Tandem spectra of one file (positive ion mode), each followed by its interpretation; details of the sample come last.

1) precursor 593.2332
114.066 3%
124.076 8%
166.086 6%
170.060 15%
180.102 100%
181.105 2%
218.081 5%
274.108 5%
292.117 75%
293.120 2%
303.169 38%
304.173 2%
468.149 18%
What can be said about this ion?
Fragments with one fitting formula: 124.076 C7H10NO+. Tentative formulas, best first: C28H37N2O12+ (score 0.15, explains 86%). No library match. tR 3.5 min.

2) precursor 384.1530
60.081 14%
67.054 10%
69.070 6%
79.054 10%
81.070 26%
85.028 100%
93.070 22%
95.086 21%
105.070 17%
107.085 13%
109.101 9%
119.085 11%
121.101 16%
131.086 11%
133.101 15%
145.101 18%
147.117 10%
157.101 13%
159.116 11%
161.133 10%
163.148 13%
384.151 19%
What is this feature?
Fragments with one fitting formula: 145.101 C11H13+, 95.086 C7H11+, 93.070 C7H9+, 85.028 C4H5O2+, 81.070 C6H9+. Often a marker: 85.028 (the acylcarnitine marker); isomers are possible. Tentative formulas, best first: C18H21F3N3O3+ (score 0.12, explains 100%). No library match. tR 4.4 min.

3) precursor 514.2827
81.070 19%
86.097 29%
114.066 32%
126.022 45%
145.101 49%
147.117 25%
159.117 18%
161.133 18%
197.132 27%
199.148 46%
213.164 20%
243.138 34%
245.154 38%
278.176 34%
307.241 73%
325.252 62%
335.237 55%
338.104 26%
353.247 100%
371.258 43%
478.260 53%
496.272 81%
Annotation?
Precursor loses H2O to 496.272. [M+H]+ of C26H43NO7S; probably CC(CCC(=O)NCCS(=O)(=O)O)C1CCC2C3C(O)CC4CC(O)CCC4(C)C3CC(=O)C12C or a near isomer. Estimated probability 0.73. tR 3.6 min.
Structure candidates for C26H43NO7S [M+H]+, most likely first: 0.34 CC(CCC(=O)NCCS(=O)(=O)O)C1CCC2C3C(O)CC4CC(O)CCC4(C)C3CC(=O)C12C; 0.66 other

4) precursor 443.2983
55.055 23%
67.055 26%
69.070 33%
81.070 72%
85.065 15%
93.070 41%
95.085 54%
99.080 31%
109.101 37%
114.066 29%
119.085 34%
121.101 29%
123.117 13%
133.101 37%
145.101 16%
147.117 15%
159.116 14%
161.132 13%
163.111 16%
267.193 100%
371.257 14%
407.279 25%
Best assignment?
Precursor loses 2 H2O to 407.279. Fragments with one fitting formula: 133.101 C10H13+, 109.101 C8H13+, 95.085 C7H11+, 93.070 C7H9+, 81.070 C6H9+. No formula scored well. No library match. tR 4.7 min.

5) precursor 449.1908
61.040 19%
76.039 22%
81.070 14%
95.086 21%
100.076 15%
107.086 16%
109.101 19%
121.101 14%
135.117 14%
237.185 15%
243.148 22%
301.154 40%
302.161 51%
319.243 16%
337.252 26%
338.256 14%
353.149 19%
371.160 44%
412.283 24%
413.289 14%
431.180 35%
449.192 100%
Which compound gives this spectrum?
Precursor loses H2O to 431.180. Ion formula probably C22H29N2O8+. Estimated probability 0.59. tR 4.1 min.

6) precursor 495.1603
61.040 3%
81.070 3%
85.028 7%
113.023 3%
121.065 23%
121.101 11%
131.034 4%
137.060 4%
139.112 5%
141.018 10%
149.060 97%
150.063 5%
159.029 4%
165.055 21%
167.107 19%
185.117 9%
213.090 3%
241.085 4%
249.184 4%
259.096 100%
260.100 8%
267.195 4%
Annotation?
Fragments with one fitting formula: 139.112 C9H15O+, 121.101 C9H13+, 121.065 C8H9O+, 85.028 C4H5O2+. Tentative formulas, best first: C22H27N2O11+ (score 0.67, explains 100%). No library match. tR 3.6 min.

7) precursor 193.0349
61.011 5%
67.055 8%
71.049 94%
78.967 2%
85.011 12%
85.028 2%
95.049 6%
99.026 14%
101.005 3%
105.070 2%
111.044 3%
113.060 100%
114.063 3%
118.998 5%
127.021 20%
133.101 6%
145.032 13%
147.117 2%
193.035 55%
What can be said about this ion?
Precursor loses CH4S to 145.032. Ion formula probably C7H13O2S2+. Estimated probability 0.66. tR 3.5 min.

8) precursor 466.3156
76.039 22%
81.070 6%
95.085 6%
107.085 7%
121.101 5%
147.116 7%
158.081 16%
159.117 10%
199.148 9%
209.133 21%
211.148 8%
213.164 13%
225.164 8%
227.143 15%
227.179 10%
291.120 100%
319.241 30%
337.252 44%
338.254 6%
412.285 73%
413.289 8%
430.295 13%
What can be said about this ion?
Precursor loses 2 H2O to 430.295, 3 H2O to 412.285. The ion is C26H44NO6+. Class: Steroids and steroid derivatives. Estimated probability 1.00. tR 4.5 min.

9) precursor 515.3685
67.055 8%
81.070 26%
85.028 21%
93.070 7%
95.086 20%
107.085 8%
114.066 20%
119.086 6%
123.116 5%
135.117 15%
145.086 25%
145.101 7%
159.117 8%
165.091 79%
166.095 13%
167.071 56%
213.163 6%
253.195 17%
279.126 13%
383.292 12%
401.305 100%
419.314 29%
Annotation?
Fragments with one fitting formula: 167.071 C9H11O3+, 145.086 C7H13O3+, 95.086 C7H11+, 85.028 C4H5O2+, 81.070 C6H9+. Tentative formulas, best first: C27H51N2O7+ (score 0.60, explains 95%). Top candidate: [M+NH4]+ of C27H47NO7. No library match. tR 4.4 min.

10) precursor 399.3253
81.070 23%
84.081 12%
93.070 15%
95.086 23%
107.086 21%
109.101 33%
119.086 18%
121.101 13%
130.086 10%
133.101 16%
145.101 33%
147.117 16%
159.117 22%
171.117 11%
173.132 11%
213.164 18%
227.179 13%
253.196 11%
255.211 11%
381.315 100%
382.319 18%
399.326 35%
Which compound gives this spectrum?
Precursor loses H2O to 381.315. Fragments with one fitting formula: 159.117 C12H15+, 145.101 C11H13+, 109.101 C8H13+, 95.086 C7H11+, 81.070 C6H9+. No formula scored well. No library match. tR 4.7 min.

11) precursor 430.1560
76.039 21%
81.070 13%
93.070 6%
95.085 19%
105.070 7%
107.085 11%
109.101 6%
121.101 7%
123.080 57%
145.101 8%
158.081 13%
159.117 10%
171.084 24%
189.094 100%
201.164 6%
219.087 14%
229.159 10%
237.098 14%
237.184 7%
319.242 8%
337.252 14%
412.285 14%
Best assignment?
Fragments with one fitting formula: 158.081 C7H12NO3+, 123.080 C8H11O+, 95.085 C7H11+, 81.070 C6H9+, 76.039 C2H6NO2+. No formula scored well. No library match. tR 4.0 min.

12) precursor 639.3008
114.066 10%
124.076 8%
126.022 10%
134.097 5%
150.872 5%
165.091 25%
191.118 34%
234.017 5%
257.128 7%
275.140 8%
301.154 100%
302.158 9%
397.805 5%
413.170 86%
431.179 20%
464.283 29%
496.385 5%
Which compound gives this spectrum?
Fragments with one fitting formula: 165.091 C10H13O2+, 134.097 C9H12N+, 124.076 C7H10NO+, 114.066 C4H8N3O+. No formula scored well. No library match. tR 4.8 min.

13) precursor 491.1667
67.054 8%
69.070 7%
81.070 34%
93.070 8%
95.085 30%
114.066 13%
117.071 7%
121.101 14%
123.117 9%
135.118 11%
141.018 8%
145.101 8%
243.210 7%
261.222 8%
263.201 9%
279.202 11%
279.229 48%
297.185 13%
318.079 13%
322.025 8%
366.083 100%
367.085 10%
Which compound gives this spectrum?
Fragments with one fitting formula: 123.117 C9H15+, 121.101 C9H13+, 114.066 C4H8N3O+, 95.085 C7H11+, 81.070 C6H9+. Tentative formulas, best first: C19H28N6NaO6S+ (score 0.52, explains 92%). Top candidate: [M+Na]+ of C19H28N6O6S. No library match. tR 5.1 min.

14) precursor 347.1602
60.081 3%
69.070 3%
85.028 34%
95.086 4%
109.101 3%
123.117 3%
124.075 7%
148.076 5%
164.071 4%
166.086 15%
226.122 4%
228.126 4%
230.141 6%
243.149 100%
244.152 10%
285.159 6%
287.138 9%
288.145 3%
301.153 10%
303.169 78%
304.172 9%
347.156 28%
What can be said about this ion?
Likely formula C18H22N2O5 ([M+H]+, ion C18H23N2O5+). Estimated probability 0.75. tR 4.2 min.

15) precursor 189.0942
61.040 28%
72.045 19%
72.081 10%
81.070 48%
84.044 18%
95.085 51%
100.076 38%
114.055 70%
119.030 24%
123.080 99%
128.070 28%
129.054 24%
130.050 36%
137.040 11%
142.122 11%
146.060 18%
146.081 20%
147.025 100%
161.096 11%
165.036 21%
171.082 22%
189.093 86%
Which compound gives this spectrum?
Ion formula probably C9H17O2S+. This spectrum alone may not be enough to confirm it. Some main peaks are unassigned, so the spectrum may be mixed. tR 4.0 min.

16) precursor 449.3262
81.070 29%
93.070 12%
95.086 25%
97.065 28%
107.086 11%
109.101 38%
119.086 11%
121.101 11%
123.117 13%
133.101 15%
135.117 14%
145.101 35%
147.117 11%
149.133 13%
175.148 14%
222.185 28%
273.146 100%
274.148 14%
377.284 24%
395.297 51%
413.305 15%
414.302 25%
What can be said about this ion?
Precursor loses 2 H2O to 413.305. Fragments with one fitting formula: 145.101 C11H13+, 109.101 C8H13+, 97.065 C6H9O+, 95.086 C7H11+, 81.070 C6H9+. No formula scored well. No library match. tR 4.6 min.

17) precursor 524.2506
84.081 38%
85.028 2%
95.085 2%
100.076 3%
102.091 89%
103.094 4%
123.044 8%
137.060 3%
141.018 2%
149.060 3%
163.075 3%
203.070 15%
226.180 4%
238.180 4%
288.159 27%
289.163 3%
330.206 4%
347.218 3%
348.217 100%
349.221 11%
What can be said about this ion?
Likely formula C26H37NO10 ([M+H]+, ion C26H38NO10+). Estimated probability 0.72. tR 3.9 min.

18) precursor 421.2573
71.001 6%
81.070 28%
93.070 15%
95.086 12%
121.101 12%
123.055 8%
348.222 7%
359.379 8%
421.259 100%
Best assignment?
Ion formula probably C24H37O6+. Estimated probability 0.74. tR 4.7 min.
Structure candidates for C24H36O6 [M+H]+, most likely first: 0.20 CCCC(=O)OC1CC2C(C)(C)CCCC2(C)C2CCC3C(=O)OC4OC(O)C12C43; 0.80 other

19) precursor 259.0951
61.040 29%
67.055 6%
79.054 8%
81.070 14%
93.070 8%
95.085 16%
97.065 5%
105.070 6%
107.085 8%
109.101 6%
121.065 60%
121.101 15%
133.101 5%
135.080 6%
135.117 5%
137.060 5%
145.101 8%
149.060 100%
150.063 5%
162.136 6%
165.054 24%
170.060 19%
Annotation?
[M+H]+ of C15H14O4; probably O-Desmethylangolensin, CC(C(=O)c1ccc(O)cc1O)c1ccc(O)cc1 or a near isomer. Estimated probability 0.72. tR 3.7 min.
Structure candidates for C15H14O4 [M+H]+, most likely first: 0.32 O-Desmethylangolensin, CC(C(=O)c1ccc(O)cc1O)c1ccc(O)cc1; 0.68 other

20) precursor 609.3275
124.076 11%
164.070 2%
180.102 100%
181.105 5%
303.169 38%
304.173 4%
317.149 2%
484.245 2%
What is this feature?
Ion formula probably C33H45N4O7+. Estimated probability 0.87. tR 4.2 min.

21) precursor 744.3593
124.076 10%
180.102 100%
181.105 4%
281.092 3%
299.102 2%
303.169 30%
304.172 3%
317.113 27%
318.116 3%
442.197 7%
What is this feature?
Fragments with one fitting formula: 124.076 C7H10NO+. No formula scored well. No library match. tR 4.0 min.

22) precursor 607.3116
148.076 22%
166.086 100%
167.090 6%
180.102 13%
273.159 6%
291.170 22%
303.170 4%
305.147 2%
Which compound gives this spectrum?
Ion formula probably C33H43N4O7+. Class: Tetrapyrroles and derivatives. Estimated probability 0.88. tR 4.5 min.

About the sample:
Organism: Homo sapiens
Instrument: Q Exactive
Run details: clinical group: no diabetes, overweight; method: C18 RP-UHPLC, positive mode, Q Exactive; material: urine
Title: IIN - Seed Urine Data
Tags: Urine, Diabetes, Human
